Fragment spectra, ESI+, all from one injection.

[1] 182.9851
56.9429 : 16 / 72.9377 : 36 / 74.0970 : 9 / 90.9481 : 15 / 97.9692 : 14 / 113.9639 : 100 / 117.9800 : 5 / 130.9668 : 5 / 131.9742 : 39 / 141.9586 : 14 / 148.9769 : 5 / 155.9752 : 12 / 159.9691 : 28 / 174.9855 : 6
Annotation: Likely inorganic or metal-containing ion. Estimated probability 0.80. RT = 14.3 min

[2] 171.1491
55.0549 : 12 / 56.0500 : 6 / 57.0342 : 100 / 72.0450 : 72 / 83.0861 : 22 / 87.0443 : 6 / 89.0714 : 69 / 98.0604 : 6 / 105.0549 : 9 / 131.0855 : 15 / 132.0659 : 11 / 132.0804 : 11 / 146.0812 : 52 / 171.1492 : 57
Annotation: Ion C9H19N2O+, likely [M+H]+ of C9H18N2O; structure open. Estimated probability 0.74. RT = 14.4 min.
Peak assignments: 171.1492 = C9H19N2O+ (precursor); 98.0604 = C5H8NO+ (loss of C4H11N); 89.0714 = C3H9N2O+ (loss of C6H10); 83.0861 = C6H11+ (loss of C3H8N2O); 72.0450 = C3H6NO+ (loss of C6H13N); 57.0342 = C3H5O+ (loss of C6H14N2); 56.0500 = C3H6N+ (loss of C6H13NO); 55.0549 = C4H7+ (loss of C5H12N2O)

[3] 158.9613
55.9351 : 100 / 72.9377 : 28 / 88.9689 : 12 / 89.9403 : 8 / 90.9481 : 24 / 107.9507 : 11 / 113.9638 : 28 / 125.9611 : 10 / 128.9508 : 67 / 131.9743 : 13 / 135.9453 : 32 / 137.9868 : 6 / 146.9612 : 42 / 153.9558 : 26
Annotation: Likely inorganic or metal-containing ion. Estimated probability 0.80. RT = 14.3 min

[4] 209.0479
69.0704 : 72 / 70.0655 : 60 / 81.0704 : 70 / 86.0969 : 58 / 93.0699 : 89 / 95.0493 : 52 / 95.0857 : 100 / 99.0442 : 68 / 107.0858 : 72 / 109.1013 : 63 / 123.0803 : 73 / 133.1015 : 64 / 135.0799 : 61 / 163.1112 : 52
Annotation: Likely siloxane background ion. A better scan would help confirm this. Estimated probability 0.93. RT = 14.4 min

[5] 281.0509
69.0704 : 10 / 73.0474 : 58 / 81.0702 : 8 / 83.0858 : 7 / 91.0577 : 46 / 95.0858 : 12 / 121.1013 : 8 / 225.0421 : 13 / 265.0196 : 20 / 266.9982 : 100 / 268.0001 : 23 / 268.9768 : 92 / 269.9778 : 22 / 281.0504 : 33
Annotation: Reads as magnesium adduct ion (MgC8H16NO6Cl+). Estimated probability 0.96. RT = 14.4 min

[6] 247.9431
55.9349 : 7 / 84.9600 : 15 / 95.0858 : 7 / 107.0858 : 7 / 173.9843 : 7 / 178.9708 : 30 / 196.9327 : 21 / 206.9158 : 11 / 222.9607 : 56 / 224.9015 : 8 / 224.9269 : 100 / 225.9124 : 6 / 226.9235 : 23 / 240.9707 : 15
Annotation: Likely inorganic or metal-containing ion. Estimated probability 0.80. RT = 14.3 min

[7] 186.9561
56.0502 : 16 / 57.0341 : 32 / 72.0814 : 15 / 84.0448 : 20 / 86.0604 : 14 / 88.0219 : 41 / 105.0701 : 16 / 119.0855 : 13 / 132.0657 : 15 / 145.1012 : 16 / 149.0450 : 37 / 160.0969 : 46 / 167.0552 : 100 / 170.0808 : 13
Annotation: Likely inorganic or metal-containing ion. A better scan would help confirm this. Estimated probability 0.78. RT = 14.4 min

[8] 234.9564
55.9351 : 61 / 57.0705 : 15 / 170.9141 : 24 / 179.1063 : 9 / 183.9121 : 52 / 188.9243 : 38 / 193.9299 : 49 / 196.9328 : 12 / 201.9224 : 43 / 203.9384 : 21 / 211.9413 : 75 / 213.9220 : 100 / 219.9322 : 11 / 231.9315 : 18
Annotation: Likely inorganic or metal-containing ion. Estimated probability 0.80. RT = 14.3 min

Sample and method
Source given for the study: environmental samples
Acquired on: Q Exactive HF
Preparation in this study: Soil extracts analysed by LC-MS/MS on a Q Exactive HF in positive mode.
Material: forest soil
Method: positive mode LC-MS/MS, Q Exactive HF
Setting: forest
Title: Tuebingen Forest Soil Meta-Metabolome
Repository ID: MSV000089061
